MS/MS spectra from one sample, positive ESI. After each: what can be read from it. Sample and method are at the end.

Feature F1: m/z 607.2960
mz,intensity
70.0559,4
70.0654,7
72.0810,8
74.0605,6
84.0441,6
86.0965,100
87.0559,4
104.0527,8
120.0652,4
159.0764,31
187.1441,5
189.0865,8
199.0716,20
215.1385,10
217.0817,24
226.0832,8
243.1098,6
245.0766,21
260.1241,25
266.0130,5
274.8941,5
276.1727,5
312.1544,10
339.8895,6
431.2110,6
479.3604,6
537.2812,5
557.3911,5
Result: Fragments with one fitting formula: 159.0764 C6H11N2O3+, 86.0965 C5H12N+, 84.0441 C4H6NO+, 74.0605 C3H8NO+, 72.0810 C4H10N+, 70.0654 C4H8N+. Retention time: 1.3 min.

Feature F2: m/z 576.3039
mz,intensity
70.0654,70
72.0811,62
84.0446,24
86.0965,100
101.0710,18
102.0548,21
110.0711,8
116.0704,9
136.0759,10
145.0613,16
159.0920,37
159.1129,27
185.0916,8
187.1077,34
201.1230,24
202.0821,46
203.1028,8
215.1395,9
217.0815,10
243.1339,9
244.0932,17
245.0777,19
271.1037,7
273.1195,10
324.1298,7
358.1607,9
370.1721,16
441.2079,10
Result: Fragments with one fitting formula: 159.0920 C10H11N2+, 136.0759 C8H10NO+, 116.0704 C5H10NO2+, 110.0711 C5H8N3+, 102.0548 C4H8NO2+, 101.0710 C4H9N2O+, 86.0965 C5H12N+, 84.0446 C4H6NO+, 72.0811 C4H10N+, 70.0654 C4H8N+. Retention time: 1.5 min.

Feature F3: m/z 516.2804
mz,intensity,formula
70.0655,59,C4H8N+
72.0811,81,C4H10N+
74.0604,9,C3H8NO+
86.0966,100,C5H12N+
87.0554,37,C3H7N2O+
101.0708,10,C4H9N2O+
116.0706,12,C5H10NO2+
129.0660,9,C5H9N2O2+
130.0654,9,C9H8N+
133.0611,17,C4H9N2O3+
141.1022,13,C7H13N2O+
144.0768,12,C5H10N3O2+
157.1335,12,C8H17N2O+
169.0975,19,C8H13N2O2+
171.1129,7,C8H15N2O2+
172.0718,48,C6H10N3O3+
184.0717,11,C7H10N3O3+
187.1079,41,C8H15N2O3+
212.0668,12,
212.1028,14,C9H14N3O3+
215.1392,10,C10H19N2O3+
229.0934,49,C8H13N4O4+
243.1443,9,C10H19N4O3+
246.1440,21,C10H20N3O4+
254.1133,11,C11H16N3O4+
271.1400,64,
328.1613,36,C13H22N5O5+
384.2259,9,
Result: Ion C21H38N7O8+, likely [M+H]+ of C21H37N7O8; structure open. This scan alone may not settle the call. Retention time: 1.4 min.

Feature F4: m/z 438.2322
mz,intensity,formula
70.0655,35,C4H8N+
72.0812,23,C4H10N+
74.0603,7,C3H8NO+
84.0810,8,C5H10N+
86.0966,32,C5H12N+
110.0713,43,C5H8N3+
116.0706,6,C5H10NO2+
120.0808,25,
129.1020,5,C6H13N2O+
136.0759,32,C8H10NO+
143.1180,6,C7H15N2O+
155.0428,8,C4H8N2NaO3+
156.0772,6,C6H10N3O2+
173.1285,6,C8H17N2O2+
208.1062,10,C8H15N3NaO2+
223.1556,23,C11H19N4O+
230.0426,94,
231.0460,15,
235.1171,6,
251.1499,21,
254.1111,26,C9H17N3NaO4+
321.1899,18,C14H26N4NaO3+
339.1661,5,C15H23N4O5+ (loss of C3H10NNaO)
354.1720,6,
367.1952,31,C15H28N4NaO5+ (loss of C3H5NO)
368.1991,5,
421.2061,7,C18H30N4NaO6+ (loss of NH3)
438.2331,100,precursor
Result: Ion C18H33N5NaO6+, likely [M+Na]+ of C18H33N5O6; structure open. This scan alone may not settle the call. Retention time: 1.5 min.

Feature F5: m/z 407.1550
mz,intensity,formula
60.0449,19,C2H6NO+
70.0655,49,C4H8N+
72.0812,28,C4H10N+
74.0602,7,C3H8NO+
84.0447,7,C4H6NO+
84.0811,7,C5H10N+
85.0398,11,C3H5N2O+
86.0966,31,C5H12N+
110.0711,13,C5H8N3+
115.0503,71,C4H7N2O2+
116.0706,7,C5H10NO2+
120.0809,13,
130.0652,7,C9H8N+
132.0808,77,C9H10N+
136.0758,12,C8H10NO+
159.0920,34,C10H11N2+
170.0605,6,C11H8NO+
178.0503,6,C9H8NO3+
179.0340,25,C9H7O4+
183.0919,6,C12H11N2+
187.0868,84,C11H11N2O+
188.0908,7,
229.0968,7,C13H13N2O2+
246.1236,100,C13H16N3O2+
247.1266,15,
274.1183,64,C14H16N3O3+
275.1224,6,
303.0984,11,C15H15N2O5+
Result: Best ion formula, uncertain: C18H23N4O7+. Retention time: 1.3 min.
Ranked candidates for C18H22N4O7 [M+H]+: NC(CO)C(=O)NC(Cc1c[nH]c2ccccc12)C(=O)NC(CC(=O)O)C(=O)O 39%; NC(Cc1c[nH]c2ccccc12)C(=O)NC(CO)C(=O)NC(CC(=O)O)C(=O)O 8%; other 53%

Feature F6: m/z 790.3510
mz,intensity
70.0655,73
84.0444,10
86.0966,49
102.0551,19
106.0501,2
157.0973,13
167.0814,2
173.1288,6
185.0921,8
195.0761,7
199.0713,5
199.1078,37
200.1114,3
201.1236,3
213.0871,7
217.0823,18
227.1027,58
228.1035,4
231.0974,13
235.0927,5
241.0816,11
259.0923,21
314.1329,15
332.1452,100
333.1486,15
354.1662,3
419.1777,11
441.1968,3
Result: Fragments with one fitting formula: 157.0973 C7H13N2O2+, 102.0551 C4H8NO2+, 86.0966 C5H12N+, 84.0444 C4H6NO+, 70.0655 C4H8N+. Retention time: 1.6 min.

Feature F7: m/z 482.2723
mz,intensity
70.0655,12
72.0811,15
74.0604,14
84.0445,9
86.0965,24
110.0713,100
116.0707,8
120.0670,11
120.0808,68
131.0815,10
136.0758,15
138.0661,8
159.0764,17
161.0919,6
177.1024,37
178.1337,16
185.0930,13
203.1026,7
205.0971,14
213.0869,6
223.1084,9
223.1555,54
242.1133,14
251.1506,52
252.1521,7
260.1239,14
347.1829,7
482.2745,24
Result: Fragments with one fitting formula: 161.0919 C6H13N2O3+, 159.0764 C6H11N2O3+, 138.0661 C6H8N3O+, 136.0758 C8H10NO+, 131.0815 C5H11N2O2+, 116.0707 C5H10NO2+, 86.0965 C5H12N+, 84.0445 C4H6NO+, 74.0604 C3H8NO+, 72.0811 C4H10N+, 70.0655 C4H8N+. Retention time: 1.4 min.

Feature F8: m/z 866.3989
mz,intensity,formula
70.0655,24,C4H8N+
74.0603,17,C3H8NO+
84.0446,17,C4H6NO+
86.0966,24,C5H12N+
97.0283,4,C5H5O2+
126.0549,80,C6H8NO2+
138.0548,18,C7H8NO2+
168.0656,7,C8H10NO3+
171.1129,5,C8H15N2O2+
173.0920,100,C7H13N2O3+
174.0952,5,
195.0817,4,
200.1393,20,C9H18N3O2+
204.0872,52,
228.1343,17,C10H18N3O3+
241.0816,6,C10H13N2O5+
242.1508,6,C11H20N3O3+
267.1327,4,
269.8177,4,
270.1448,22,C12H20N3O4+
274.1397,24,C11H20N3O5+
309.1456,5,C15H21N2O5+
326.1722,7,C15H24N3O5+
329.1822,8,
354.1654,6,C16H24N3O6+
368.1776,4,
431.2109,5,
455.2164,5,C25H31N2O6+
Result: Best ion formula, uncertain: C40H60N5O16+. This ion alone may not settle the call. Retention time: 1.5 min.

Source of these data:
Source: Mus musculus
MS platform: Q Exactive
Preparation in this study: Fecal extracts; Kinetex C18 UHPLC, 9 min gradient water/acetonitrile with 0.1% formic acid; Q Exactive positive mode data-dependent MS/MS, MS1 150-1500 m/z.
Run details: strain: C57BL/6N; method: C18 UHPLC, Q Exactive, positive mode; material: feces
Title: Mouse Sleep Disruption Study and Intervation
Keywords: Sleep Disruption
MassIVE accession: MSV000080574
